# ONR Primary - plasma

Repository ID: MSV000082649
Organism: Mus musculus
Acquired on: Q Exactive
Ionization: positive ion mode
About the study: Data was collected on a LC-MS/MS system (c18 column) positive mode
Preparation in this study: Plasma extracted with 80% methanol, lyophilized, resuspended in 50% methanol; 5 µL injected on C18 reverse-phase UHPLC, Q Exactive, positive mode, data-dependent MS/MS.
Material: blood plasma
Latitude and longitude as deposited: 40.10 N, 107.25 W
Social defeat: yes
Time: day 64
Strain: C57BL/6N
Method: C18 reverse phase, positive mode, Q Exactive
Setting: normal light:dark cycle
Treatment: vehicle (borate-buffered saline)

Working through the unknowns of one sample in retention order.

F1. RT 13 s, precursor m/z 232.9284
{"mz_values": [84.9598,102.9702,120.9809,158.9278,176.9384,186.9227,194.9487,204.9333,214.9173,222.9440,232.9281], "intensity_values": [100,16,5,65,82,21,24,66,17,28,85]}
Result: Reads as inorganic or metal-containing ion. Estimated probability 0.80.

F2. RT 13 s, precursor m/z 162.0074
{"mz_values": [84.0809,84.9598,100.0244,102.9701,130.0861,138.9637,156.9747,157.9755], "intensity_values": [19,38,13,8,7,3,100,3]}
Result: Reads as inorganic or metal-containing ion. Estimated probability 0.80.

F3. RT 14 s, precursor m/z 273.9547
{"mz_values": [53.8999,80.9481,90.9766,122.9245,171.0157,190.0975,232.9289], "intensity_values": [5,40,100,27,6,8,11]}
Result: Reads as inorganic or metal-containing ion. Estimated probability 0.80.
